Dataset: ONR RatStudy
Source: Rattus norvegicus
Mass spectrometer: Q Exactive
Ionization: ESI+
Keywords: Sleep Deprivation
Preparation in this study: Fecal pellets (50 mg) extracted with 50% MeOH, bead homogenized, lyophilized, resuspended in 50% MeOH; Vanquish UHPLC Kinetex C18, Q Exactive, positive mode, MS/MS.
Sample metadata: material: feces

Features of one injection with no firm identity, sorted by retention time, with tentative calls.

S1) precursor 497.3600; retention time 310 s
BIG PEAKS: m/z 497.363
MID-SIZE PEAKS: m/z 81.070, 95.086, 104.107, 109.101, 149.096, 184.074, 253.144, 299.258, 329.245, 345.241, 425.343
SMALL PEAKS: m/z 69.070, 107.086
By mass alone: 109.101 C8H13+, 107.086 C8H11+, 104.107 C5H14NO+, 95.086 C7H11+, 81.070 C6H9+, 69.070 C5H9+. No formula scored well. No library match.

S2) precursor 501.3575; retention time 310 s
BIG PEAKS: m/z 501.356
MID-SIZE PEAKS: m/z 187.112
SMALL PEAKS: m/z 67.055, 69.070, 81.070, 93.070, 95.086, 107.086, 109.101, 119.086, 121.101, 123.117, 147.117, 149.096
Best ion formula, uncertain: C31H49O5+. This scan alone may not settle the call. (p = 0.85).
Assigned peaks: 501.356 = precursor; 187.112 = C13H15O+; 149.096 = C10H13O+; 147.117 = C11H15+; 123.117 = C9H15+; 121.101 = C9H13+; 119.086 = C9H11+; 109.101 = C8H13+; 107.086 = C8H11+; 95.086 = C7H11+; 93.070 = C7H9+; 81.070 = C6H9+; 69.070 = C5H9+; 67.055 = C5H7+

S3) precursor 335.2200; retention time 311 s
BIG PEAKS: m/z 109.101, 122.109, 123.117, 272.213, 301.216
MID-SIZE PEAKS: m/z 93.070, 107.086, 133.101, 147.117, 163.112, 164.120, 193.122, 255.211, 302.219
Ion C20H31O4+, likely [M+H]+ of C20H30O4; structure open. (p = 0.89).
Assigned peaks: 272.213 = C19H28O+•; 255.211 = C19H27+; 193.122 = C12H17O2+; 164.120 = C11H16O+•; 163.112 = C11H15O+; 147.117 = C11H15+; 133.101 = C10H13+; 123.117 = C9H15+; 109.101 = C8H13+; 107.086 = C8H11+; 93.070 = C7H9+
Chance of each structure for C20H30O4 [M+H]+: 9,13-Epidioxy-8(14)-abieten-18-oic acid, CC(C)C12C=C3CCC4C(C)(C(=O)O)CCCC4(C)C3(CC1)OO2, p=0.12; CC(C)(OO)C1=CC2=CCC3C(C)(C(=O)O)CCCC3(C)C2CC1, p=0.05; CC(C)C1=CC23CCC4C(C)(C(=O)O)CCCC4(C)C2CC1OO3, p=0.04; something else, p=0.79

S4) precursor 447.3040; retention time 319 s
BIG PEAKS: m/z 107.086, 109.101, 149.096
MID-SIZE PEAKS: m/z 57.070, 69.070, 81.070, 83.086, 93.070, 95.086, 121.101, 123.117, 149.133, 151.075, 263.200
Best ion formula, uncertain: C26H43N2O2S+. This ion alone may not settle the call. (p = 0.69).
Assigned peaks: 263.200 = C17H27O2+; 151.075 = C9H11O2+; 149.133 = C11H17+; 149.096 = C10H13O+; 123.117 = C9H15+; 121.101 = C9H13+; 109.101 = C8H13+; 107.086 = C8H11+; 95.086 = C7H11+; 93.070 = C7H9+; 83.086 = C6H11+; 81.070 = C6H9+; 69.070 = C5H9+; 57.070 = C4H9+

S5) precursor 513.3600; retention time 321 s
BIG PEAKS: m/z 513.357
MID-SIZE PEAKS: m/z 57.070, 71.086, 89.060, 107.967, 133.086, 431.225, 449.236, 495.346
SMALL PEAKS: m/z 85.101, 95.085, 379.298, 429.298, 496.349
Best ion formula, uncertain: C32H49O5+. This scan alone may not settle the call. (p = 0.59).
Assigned peaks: 513.357 = precursor; 495.346 = C32H47O4+; 429.298 = C27H41O4+; 379.298 = C27H39O+; 95.085 = C7H11+; 85.101 = C6H13+; 71.086 = C5H11+; 57.070 = C4H9+

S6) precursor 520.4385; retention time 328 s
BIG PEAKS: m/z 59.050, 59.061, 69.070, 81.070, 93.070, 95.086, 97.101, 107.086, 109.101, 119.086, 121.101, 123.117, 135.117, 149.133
Best ion formula, uncertain: C32H58NO4+. This scan alone may not settle the call. (p = 0.66).
Assigned peaks: 149.133 = C11H17+; 135.117 = C10H15+; 123.117 = C9H15+; 121.101 = C9H13+; 119.086 = C9H11+; 109.101 = C8H13+; 107.086 = C8H11+; 97.101 = C7H13+; 95.086 = C7H11+; 93.070 = C7H9+; 81.070 = C6H9+; 69.070 = C5H9+; 59.050 = C3H7O+

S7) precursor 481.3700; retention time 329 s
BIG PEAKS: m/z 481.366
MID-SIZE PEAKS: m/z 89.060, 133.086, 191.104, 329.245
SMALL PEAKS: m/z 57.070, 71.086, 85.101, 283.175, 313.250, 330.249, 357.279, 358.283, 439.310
By mass alone: 89.060 C4H9O2+, 85.101 C6H13+, 71.086 C5H11+, 57.070 C4H9+. No formula scored well. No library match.

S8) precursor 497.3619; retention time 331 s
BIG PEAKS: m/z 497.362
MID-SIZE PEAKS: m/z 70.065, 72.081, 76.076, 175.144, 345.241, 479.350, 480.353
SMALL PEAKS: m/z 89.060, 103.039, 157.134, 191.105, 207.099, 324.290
Mass differences fit H2O to 479.350. By mass alone: 103.039 C4H7O3+, 89.060 C4H9O2+, 76.076 C3H10NO+, 72.081 C4H10N+, 70.065 C4H8N+. Tentative formulas, best first: C27H49N2O6+ 0.28. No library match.

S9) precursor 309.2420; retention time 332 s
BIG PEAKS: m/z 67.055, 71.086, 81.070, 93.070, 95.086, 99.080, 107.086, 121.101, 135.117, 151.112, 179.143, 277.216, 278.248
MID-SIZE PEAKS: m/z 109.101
A weak lead: FA 18:3;O methyl ester, C19H32O3, [M+H]+. (p = 0.64).
Assigned peaks: 277.216 = C18H29O2+; 179.143 = C12H19O+; 151.112 = C10H15O+; 135.117 = C10H15+; 121.101 = C9H13+; 109.101 = C8H13+; 107.086 = C8H11+; 99.080 = C6H11O+; 95.086 = C7H11+; 93.070 = C7H9+; 81.070 = C6H9+; 71.086 = C5H11+; 67.055 = C5H7+

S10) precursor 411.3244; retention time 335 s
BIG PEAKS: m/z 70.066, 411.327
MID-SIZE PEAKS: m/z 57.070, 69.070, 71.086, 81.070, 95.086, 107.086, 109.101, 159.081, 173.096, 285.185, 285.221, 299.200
By mass alone: 109.101 C8H13+, 107.086 C8H11+, 95.086 C7H11+, 81.070 C6H9+, 71.086 C5H11+, 70.066 C4H8N+, 69.070 C5H9+, 57.070 C4H9+. No formula scored well. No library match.

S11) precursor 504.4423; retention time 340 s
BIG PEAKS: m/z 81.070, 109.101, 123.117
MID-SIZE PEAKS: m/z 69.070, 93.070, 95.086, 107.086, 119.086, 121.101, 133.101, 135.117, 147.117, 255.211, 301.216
Ion C32H58NO3+, likely [M+NH4]+ of C32H54O3; structure open. (p = 0.80).
Assigned peaks: 255.211 = C19H27+; 147.117 = C11H15+; 135.117 = C10H15+; 133.101 = C10H13+; 123.117 = C9H15+; 121.101 = C9H13+; 119.086 = C9H11+; 109.101 = C8H13+; 107.086 = C8H11+; 95.086 = C7H11+; 93.070 = C7H9+; 81.070 = C6H9+; 69.070 = C5H9+

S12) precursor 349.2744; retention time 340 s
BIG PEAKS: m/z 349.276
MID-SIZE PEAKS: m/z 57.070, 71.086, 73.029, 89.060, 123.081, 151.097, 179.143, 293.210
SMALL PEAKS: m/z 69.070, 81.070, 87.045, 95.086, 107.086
Ion C22H37O3+, likely [M+H]+ of C22H36O3; structure open. (p = 0.81).
Assigned peaks: 349.276 = precursor; 293.210 = C18H29O3+; 179.143 = C12H19O+; 123.081 = C8H11O+; 107.086 = C8H11+; 95.086 = C7H11+; 87.045 = C4H7O2+; 81.070 = C6H9+; 73.029 = C3H5O2+; 71.086 = C5H11+; 69.070 = C5H9+; 57.070 = C4H9+
Chance of each structure for C22H36O3 [M+H]+: 12,15-Epoxy-13,14-dimethyleicosa-10,12,14-trienoic acid, CCCCCc1oc(C=CCCCCCCCCC(=O)O)c(C)c1C, p=0.29; something else, p=0.71

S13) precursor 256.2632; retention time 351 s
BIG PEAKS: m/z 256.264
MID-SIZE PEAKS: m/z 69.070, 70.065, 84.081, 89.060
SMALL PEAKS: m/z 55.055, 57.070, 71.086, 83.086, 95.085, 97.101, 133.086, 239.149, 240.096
Ion C16H34NO+, likely [M+H]+ of C16H33NO; structure open. (p = 0.70).
Assigned peaks: 256.264 = precursor; 97.101 = C7H13+; 95.085 = C7H11+; 84.081 = C5H10N+; 83.086 = C6H11+; 71.086 = C5H11+; 70.065 = C4H8N+; 69.070 = C5H9+; 57.070 = C4H9+; 55.055 = C4H7+

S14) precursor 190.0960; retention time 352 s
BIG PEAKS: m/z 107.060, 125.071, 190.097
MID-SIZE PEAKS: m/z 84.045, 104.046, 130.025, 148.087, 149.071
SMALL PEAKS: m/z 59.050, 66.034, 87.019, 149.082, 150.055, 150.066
By mass alone: 107.060 C6H7N2+, 84.045 C4H6NO+, 66.034 C4H4N+, 59.050 C3H7O+. No formula scored well. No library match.

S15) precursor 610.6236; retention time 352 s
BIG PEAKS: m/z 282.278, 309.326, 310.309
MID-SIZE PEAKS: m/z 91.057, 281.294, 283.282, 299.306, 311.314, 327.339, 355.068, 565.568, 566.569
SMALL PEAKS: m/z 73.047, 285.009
Mass differences fit C2H7N to 565.568. Tentative formulas, best first: C38H80N3O2+ 0.36. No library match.

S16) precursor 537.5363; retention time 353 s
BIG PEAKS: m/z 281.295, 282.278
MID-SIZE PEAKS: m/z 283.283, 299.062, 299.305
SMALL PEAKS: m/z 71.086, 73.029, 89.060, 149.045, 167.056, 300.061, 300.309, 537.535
[M+H]+ of C34H68N2O2; a weak lead is N-[2-(hexadecanoylamino)ethyl]hexadecanamide, CCCCCCCCCCCCCCCC(=O)NCCNC(=O)CCCCCCCCCCCCCCC or something close to it. Likely class: Fatty Acyls. (p = 0.66).
Assigned peaks: 537.535 = precursor; 299.305 = C18H39N2O+; 282.278 = C18H36NO+; 281.295 = C18H37N2+; 73.029 = C3H5O2+
Chance of each structure for C34H68N2O2 [M+H]+: N-[2-(hexadecanoylamino)ethyl]hexadecanamide, CCCCCCCCCCCCCCCC(=O)NCCNC(=O)CCCCCCCCCCCCCCC, p=0.66; something else, p=0.34

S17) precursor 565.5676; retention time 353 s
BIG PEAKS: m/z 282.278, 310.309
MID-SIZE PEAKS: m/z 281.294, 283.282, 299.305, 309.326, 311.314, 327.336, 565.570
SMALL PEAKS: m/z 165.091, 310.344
Likely N-[2-(hexadecanoylamino)ethyl]octadecanamide, CCCCCCCCCCCCCCCCCC(=O)NCCNC(=O)CCCCCCCCCCCCCCC or a close isomer (C36H72N2O2, [M+H]+). Likely class: Fatty Acyls. (p = 0.73).
Assigned peaks: 565.570 = precursor; 327.336 = C20H43N2O+; 310.309 = C20H40NO+; 309.326 = C20H41N2+; 299.305 = C18H39N2O+; 282.278 = C18H36NO+; 281.294 = C18H37N2+
Chance of each structure for C36H72N2O2 [M+H]+: N-[2-(hexadecanoylamino)ethyl]octadecanamide, CCCCCCCCCCCCCCCCCC(=O)NCCNC(=O)CCCCCCCCCCCCCCC, p=0.73; something else, p=0.27

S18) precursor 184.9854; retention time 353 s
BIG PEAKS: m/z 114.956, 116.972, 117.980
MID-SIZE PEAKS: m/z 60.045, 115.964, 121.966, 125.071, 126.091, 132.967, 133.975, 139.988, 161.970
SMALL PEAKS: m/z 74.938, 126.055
Likely inorganic or metal-containing ion. (p = 0.80)

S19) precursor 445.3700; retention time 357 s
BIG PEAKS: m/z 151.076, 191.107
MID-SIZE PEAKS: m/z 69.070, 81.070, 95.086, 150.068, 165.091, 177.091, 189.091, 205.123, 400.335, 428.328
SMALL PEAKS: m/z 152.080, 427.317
Best ion formula, uncertain: C29H49O3+. Likely class: Prenol lipids. (p = 0.78).
Assigned peaks: 205.123 = C13H17O2+; 191.107 = C12H15O2+; 189.091 = C12H13O2+; 177.091 = C11H13O2+; 165.091 = C10H13O2+; 151.076 = C9H11O2+; 150.068 = C9H10O2+•; 95.086 = C7H11+; 81.070 = C6H9+; 69.070 = C5H9+
Chance of each structure for C29H48O3 [M+H]+: Cc1c(C)c2c(c(C)c1O)CC(=O)C(C)(CCCC(C)CCCC(C)CCCC(C)C)O2, p=0.04; Cc1c(C)c2c(c(C)c1O)CCC(C)(CCCC(C)CCCC(C)CCCC1(C)CO1)O2 (in silico), p=0.03; Cc1c(C)c2c(c(C)c1O)CCC(C)(CCCC(C)CCCC(C)CCCC(C)C=O)O2 (in silico), p=0.03; something else, p=0.90

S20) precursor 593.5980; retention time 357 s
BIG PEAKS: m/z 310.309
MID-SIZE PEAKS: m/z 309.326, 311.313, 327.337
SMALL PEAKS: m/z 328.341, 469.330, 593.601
Likely CCCCCCCCCCCCCCCCCC(=O)NCCNC(=O)CCCCCCCCCCCCCCCCC or a close isomer (C38H76N2O2, [M+H]+). Likely class: Fatty Acyls. (p = 0.75).
Assigned peaks: 593.601 = precursor; 327.337 = C20H43N2O+; 310.309 = C20H40NO+; 309.326 = C20H41N2+
Chance of each structure for C38H76N2O2 [M+H]+: CCCCCCCCCCCCCCCCCC(=O)NCCNC(=O)CCCCCCCCCCCCCCCCC, p=0.75; something else, p=0.25

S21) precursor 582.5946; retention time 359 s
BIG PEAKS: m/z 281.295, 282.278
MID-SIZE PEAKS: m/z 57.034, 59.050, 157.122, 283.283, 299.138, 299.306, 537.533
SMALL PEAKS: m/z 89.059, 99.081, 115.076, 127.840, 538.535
[M+NH4]+ of C36H72N2O2; a weak lead is N-[2-(hexadecanoylamino)ethyl]octadecanamide, CCCCCCCCCCCCCCCCCC(=O)NCCNC(=O)CCCCCCCCCCCCCCC or something close to it. (p = 0.64).
Assigned peaks: 537.533 = C34H69N2O2+; 299.306 = C18H39N2O+; 282.278 = C18H36NO+; 281.295 = C18H37N2+; 157.122 = C9H17O2+; 59.050 = C3H7O+; 57.034 = C3H5O+
Chance of each structure for C36H72N2O2 [M+NH4]+: N-[2-(hexadecanoylamino)ethyl]octadecanamide, CCCCCCCCCCCCCCCCCC(=O)NCCNC(=O)CCCCCCCCCCCCCCC, p=0.64; something else, p=0.36

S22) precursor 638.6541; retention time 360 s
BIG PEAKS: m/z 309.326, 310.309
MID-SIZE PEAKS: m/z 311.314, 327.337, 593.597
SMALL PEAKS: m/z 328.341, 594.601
Mass differences fit C2H7N to 593.597. Tentative formulas, best first: C40H84N3O2+ 0.22. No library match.

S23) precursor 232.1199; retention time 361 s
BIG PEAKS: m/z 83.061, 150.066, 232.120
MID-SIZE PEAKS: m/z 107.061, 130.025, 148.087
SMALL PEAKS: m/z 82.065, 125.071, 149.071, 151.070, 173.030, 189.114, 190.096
Ion C11H14N5O+, likely [M+H]+ of C11H13N5O; structure open. (p = 0.84).
Assigned peaks: 232.120 = precursor; 150.066 = C7H8N3O+; 149.071 = C8H9N2O+; 148.087 = C8H10N3+; 107.061 = C6H7N2+; 83.061 = C4H7N2+

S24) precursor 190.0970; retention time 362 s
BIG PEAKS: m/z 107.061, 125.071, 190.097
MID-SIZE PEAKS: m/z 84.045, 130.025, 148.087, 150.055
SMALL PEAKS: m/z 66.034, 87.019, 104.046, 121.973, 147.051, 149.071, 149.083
Ion C10H12N3O+, likely [M+H]+ of C10H11N3O; structure open. This scan alone may not settle the call. (p = 0.80).
Assigned peaks: 190.097 = precursor; 149.083 = C9H11NO+•; 149.071 = C8H9N2O+; 148.087 = C8H10N3+; 125.071 = C6H9N2O+; 107.061 = C6H7N2+; 84.045 = C4H6NO+; 66.034 = C4H4N+
Chance of each structure for C10H11N3O [M+H]+: Cc1cc(C)n2c(=O)cc(C)nc2n1 (in silico), p=0.16; something else, p=0.84

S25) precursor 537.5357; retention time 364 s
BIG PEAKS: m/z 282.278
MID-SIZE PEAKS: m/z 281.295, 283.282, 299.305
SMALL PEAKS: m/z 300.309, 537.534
[M+H]+ of C34H68N2O2; a weak lead is N-[2-(hexadecanoylamino)ethyl]hexadecanamide, CCCCCCCCCCCCCCCC(=O)NCCNC(=O)CCCCCCCCCCCCCCC or something close to it. Likely class: Fatty Acyls. (p = 0.68).
Assigned peaks: 537.534 = precursor; 299.305 = C18H39N2O+; 282.278 = C18H36NO+; 281.295 = C18H37N2+
Chance of each structure for C34H68N2O2 [M+H]+: N-[2-(hexadecanoylamino)ethyl]hexadecanamide, CCCCCCCCCCCCCCCC(=O)NCCNC(=O)CCCCCCCCCCCCCCC, p=0.68; something else, p=0.32

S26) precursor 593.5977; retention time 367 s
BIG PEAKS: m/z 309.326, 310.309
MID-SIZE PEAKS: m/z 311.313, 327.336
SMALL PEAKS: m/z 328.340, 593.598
Likely CCCCCCCCCCCCCCCCCC(=O)NCCNC(=O)CCCCCCCCCCCCCCCCC or a close isomer (C38H76N2O2, [M+H]+). Likely class: Fatty Acyls. (p = 0.75).
Assigned peaks: 593.598 = precursor; 327.336 = C20H43N2O+; 310.309 = C20H40NO+; 309.326 = C20H41N2+
Chance of each structure for C38H76N2O2 [M+H]+: CCCCCCCCCCCCCCCCCC(=O)NCCNC(=O)CCCCCCCCCCCCCCCCC, p=0.75; something else, p=0.25

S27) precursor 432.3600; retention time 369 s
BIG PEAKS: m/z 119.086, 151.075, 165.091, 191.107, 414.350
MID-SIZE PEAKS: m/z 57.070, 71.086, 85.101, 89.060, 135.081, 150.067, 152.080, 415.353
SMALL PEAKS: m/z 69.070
Mass differences fit H2O to 414.350. Tentative formulas, best first: C26H46N3O2+ 0.83. If right, neutral C26H45N3O2, [M+H]+. Assuming C26H46N3O2+: assigned ions: 414.350 C26H44N3O+, 191.107 C12H15O2+, 165.091 C10H13O2+, 151.075 C9H11O2+, 150.067 C7H8N3O+, 135.081 C9H11O+, 119.086 C9H11+, 85.101 C6H13+, 71.086 C5H11+, 69.070 C5H9+, 57.070 C4H9+. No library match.

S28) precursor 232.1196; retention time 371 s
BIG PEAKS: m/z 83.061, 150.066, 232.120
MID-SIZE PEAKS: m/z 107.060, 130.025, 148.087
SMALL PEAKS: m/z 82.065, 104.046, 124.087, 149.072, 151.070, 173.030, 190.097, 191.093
Ion C11H14N5O+, likely [M+H]+ of C11H13N5O; structure open. (p = 0.84).
Assigned peaks: 232.120 = precursor; 190.097 = C10H12N3O+; 150.066 = C7H8N3O+; 149.072 = C8H9N2O+; 148.087 = C8H10N3+; 107.060 = C6H7N2+; 83.061 = C4H7N2+

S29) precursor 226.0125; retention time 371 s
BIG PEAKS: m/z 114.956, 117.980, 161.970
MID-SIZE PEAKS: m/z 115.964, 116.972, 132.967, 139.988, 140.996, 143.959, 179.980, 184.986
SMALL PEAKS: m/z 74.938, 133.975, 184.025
Likely inorganic or metal-containing ion. (p = 0.80)
